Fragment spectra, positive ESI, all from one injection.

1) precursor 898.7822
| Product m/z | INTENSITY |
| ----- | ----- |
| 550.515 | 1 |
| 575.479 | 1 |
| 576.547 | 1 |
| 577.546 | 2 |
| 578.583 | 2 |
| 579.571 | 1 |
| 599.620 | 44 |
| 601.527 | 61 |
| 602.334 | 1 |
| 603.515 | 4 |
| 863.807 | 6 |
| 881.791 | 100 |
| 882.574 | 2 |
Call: Tentative composition C57H104NO6+. This scan alone may not settle the call. Retention time: 27.3 min.

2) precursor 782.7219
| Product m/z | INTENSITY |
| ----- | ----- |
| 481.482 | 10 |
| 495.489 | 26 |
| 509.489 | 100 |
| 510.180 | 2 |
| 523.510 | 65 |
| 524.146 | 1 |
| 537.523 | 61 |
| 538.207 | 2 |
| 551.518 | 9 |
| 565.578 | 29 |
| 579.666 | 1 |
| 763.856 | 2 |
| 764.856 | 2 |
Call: The ion is C48H96NO6+. Retention time: 27.5 min.
Annotated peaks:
- 523.510 C34H67O3+
- 537.523 C35H69O3+

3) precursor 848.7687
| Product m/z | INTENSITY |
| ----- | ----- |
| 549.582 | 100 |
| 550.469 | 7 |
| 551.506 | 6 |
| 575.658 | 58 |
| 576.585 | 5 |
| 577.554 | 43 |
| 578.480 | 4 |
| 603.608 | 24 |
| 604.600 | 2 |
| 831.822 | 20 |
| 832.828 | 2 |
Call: Tentative composition C53H102NO6+. Retention time: 27.7 min.
Annotated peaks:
- 577.554 C38H73O3+
- 603.608 C41H79O2+

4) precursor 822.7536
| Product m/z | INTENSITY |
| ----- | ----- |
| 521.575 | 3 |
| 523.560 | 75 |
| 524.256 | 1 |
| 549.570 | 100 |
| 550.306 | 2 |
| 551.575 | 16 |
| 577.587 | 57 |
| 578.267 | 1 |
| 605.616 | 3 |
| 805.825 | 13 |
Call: Tentative composition C51H100NO6+. This scan alone may not settle the call. Retention time: 27.7 min.

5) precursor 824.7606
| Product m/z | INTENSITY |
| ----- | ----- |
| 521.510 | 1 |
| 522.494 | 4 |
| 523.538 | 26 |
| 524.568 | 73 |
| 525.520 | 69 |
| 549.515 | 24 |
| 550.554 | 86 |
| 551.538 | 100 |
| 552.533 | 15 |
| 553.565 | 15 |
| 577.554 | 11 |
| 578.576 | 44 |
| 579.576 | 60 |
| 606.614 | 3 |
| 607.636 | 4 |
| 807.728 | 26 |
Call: Tentative composition C51H100NO6+. What was isolated is the M+2 isotope of that ion. Retention time: 27.7 min.

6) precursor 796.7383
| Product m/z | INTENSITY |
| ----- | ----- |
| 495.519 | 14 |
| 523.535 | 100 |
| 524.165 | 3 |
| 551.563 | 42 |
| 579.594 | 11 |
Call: The ion is C49H98NO6+. This scan alone may not settle the call. Retention time: 27.7 min.

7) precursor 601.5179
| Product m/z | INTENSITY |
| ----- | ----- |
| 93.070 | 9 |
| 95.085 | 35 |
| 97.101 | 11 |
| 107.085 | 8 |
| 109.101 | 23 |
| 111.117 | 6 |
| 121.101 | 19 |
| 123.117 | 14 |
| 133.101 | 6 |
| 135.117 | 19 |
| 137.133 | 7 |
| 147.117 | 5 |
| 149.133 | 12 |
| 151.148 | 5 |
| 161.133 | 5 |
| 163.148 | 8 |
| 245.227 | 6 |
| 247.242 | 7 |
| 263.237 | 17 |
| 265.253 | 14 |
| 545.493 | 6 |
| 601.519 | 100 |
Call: Tentative composition C39H69O4+. Retention time: 27.8 min.
Annotated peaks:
- 93.070 C7H9+
- 95.085 C7H11+
- 97.101 C7H13+
- 107.085 C8H11+
- 109.101 C8H13+
- 111.117 C8H15+
- 121.101 C9H13+
- 123.117 C9H15+
- 133.101 C10H13+
- 135.117 C10H15+
- 137.133 C10H17+
- 147.117 C11H15+
- 149.133 C11H17+
- 151.148 C11H19+
- 161.133 C12H17+
- 163.148 C12H19+
- 245.227 C18H29+
- 247.242 C18H31+
- 263.237 C18H31O+
- 265.253 C18H33O+
- 545.493 C36H65O3+
- 601.519 C39H69O4+ precursor

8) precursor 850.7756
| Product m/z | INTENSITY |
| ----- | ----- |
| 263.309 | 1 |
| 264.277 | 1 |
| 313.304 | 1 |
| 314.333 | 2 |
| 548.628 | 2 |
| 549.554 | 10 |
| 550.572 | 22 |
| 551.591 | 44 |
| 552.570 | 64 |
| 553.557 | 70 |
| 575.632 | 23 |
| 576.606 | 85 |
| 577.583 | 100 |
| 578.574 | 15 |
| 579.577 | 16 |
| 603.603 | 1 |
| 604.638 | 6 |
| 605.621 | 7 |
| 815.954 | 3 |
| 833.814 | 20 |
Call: Tentative composition C53H102NO6+. What was isolated is the M+2 isotope of that ion. Retention time: 27.9 min.

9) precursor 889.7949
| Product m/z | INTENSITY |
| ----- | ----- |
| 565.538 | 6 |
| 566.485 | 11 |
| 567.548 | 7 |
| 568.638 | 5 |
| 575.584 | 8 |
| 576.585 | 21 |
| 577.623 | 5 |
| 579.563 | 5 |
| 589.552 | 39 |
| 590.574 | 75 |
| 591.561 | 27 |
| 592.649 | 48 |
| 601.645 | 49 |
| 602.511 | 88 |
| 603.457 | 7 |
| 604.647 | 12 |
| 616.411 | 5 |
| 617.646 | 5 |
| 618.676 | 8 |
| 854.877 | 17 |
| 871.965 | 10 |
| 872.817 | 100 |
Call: Tentative composition C55H105N2O6+. Another ion of the same compound would help confirm this. Retention time: 27.9 min.

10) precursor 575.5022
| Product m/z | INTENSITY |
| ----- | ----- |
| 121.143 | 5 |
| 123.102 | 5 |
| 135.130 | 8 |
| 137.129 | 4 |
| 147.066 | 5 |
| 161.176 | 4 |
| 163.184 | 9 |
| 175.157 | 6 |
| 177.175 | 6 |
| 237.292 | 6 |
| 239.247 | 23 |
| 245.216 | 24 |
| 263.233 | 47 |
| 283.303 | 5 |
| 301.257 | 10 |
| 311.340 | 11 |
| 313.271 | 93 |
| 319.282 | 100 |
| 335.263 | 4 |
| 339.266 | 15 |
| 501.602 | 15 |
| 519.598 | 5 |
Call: Tentative composition C37H67O4+. Retention time: 27.9 min.

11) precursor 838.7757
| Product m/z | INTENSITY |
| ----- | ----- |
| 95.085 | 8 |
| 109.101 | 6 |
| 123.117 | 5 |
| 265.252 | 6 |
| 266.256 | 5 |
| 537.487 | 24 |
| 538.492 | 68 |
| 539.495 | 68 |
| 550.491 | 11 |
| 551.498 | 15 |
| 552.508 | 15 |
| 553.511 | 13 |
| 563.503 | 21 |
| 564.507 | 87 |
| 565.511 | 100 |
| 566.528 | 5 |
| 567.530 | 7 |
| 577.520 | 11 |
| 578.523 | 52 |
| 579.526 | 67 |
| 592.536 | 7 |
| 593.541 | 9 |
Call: Tentative composition C52H102NO6+. What was isolated is the M+2 isotope of that ion. Retention time: 28.0 min.

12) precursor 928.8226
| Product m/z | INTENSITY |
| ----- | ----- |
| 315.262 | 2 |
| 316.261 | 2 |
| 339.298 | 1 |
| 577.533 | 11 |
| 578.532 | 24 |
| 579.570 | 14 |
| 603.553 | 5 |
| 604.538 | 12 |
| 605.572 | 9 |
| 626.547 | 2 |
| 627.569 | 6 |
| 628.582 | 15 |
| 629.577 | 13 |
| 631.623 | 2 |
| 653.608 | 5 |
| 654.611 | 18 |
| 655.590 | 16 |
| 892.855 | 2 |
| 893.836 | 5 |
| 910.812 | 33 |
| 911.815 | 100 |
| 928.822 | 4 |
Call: The ion is C59H108NO6+. What was isolated is the M+2 isotope of that ion. Retention time: 28.0 min.

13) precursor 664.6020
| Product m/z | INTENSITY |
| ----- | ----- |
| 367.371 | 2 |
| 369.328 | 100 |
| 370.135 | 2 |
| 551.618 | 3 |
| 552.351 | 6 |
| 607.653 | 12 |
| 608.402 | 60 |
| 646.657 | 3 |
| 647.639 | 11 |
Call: Tentative composition C45H78NO2+. This scan alone may not settle the call. Much of the strong signal is not assigned to this ion. Retention time: 28.1 min.

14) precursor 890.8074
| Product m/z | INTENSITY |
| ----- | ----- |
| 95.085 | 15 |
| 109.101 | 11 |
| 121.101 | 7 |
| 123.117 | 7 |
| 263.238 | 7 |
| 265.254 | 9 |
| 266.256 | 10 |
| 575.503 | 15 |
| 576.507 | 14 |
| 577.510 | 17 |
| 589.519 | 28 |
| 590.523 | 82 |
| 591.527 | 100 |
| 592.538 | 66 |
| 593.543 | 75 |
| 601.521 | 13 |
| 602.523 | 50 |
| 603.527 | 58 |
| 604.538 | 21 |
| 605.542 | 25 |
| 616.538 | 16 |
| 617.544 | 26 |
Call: Tentative composition C56H106NO6+. What was isolated is the M+2 isotope of that ion. Retention time: 28.1 min.

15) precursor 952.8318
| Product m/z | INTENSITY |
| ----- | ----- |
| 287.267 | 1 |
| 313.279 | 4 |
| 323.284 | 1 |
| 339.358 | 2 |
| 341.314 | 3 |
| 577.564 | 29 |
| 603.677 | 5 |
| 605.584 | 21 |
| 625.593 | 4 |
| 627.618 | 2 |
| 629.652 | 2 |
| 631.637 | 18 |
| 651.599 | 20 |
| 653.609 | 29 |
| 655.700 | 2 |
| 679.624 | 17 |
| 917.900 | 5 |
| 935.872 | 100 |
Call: Tentative composition C61H110NO6+. Retention time: 28.2 min.

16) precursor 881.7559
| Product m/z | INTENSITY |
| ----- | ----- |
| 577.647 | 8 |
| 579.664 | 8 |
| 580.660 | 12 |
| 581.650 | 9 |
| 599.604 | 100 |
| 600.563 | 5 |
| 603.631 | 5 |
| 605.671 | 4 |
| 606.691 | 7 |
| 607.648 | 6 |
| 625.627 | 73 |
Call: The ion is C55H102NaO6+. This scan alone may not settle the call. Retention time: 28.2 min.

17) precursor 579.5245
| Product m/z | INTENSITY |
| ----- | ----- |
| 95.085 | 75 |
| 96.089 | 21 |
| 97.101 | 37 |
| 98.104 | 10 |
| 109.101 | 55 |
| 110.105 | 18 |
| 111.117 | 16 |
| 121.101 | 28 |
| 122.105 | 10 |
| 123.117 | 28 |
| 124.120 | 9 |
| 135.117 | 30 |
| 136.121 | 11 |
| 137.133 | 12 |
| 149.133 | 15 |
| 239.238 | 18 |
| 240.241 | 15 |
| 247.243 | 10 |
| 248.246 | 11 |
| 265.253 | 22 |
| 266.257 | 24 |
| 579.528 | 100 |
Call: By mass alone: 149.133 C11H17+, 137.133 C10H17+, 135.117 C10H15+, 123.117 C9H15+, 121.101 C9H13+, 111.117 C8H15+, 109.101 C8H13+, 97.101 C7H13+, 95.085 C7H11+. Formula candidates: C39H67N2O+ (67% of fragment height). Retention time: 28.2 min.

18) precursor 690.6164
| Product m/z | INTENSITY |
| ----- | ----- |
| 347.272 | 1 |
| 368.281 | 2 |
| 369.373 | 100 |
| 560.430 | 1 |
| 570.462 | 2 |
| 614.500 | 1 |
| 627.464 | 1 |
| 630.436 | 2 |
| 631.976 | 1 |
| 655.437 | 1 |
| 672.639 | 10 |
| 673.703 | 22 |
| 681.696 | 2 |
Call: Likely the lipid CE 20:4 (C47H76O2, [M+NH4]+). This scan alone may not settle the call. Retention time: 28.3 min.
Annotated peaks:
- 369.373 C24H49O2+

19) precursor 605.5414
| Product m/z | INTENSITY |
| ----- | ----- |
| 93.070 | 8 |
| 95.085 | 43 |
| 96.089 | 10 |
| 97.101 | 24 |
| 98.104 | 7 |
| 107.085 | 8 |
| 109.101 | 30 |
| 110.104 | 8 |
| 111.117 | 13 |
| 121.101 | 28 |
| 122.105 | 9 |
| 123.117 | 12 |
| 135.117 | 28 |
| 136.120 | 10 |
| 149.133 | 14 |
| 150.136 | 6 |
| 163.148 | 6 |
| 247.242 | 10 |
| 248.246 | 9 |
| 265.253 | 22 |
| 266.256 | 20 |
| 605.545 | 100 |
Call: By mass alone: 163.148 C12H19+, 149.133 C11H17+, 135.117 C10H15+, 123.117 C9H15+, 121.101 C9H13+, 111.117 C8H15+, 109.101 C8H13+, 107.085 C8H11+, 97.101 C7H13+, 95.085 C7H11+, 93.070 C7H9+. Retention time: 28.3 min.

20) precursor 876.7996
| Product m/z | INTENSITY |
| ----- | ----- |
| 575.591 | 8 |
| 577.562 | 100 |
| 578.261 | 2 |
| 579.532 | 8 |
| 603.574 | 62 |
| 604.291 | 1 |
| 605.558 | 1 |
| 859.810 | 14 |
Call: The ion is C55H106NO6+. This scan alone may not settle the call. Retention time: 28.3 min.

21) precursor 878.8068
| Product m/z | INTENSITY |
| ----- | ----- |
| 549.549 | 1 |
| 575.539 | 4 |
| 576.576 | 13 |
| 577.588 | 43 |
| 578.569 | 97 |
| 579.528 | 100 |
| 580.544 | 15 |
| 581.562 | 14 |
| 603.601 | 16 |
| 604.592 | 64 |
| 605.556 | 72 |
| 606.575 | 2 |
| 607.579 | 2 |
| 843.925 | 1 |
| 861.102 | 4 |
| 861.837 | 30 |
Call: Tentative composition C55H106NO6+. What was isolated is the M+2 isotope of that ion. Retention time: 28.4 min.

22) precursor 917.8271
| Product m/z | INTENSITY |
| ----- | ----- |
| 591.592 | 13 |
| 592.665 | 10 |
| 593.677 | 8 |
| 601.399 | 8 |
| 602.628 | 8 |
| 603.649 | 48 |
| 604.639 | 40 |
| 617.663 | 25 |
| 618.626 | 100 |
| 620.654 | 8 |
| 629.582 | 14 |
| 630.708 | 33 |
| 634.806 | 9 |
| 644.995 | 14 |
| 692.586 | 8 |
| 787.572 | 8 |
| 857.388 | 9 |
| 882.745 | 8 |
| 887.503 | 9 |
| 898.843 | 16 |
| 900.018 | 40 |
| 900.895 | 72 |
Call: Tentative composition C57H109N2O6+. Another ion of the same compound would help confirm this. Retention time: 28.4 min.

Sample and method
Species: Homo sapiens
Mass spectrometer: LTQ Velos ETD
Method: LC-MS/MS lipidomics positive mode
Clinical group: undiagnosed disease network participant (proband or relative)
Material: blood plasma
Title: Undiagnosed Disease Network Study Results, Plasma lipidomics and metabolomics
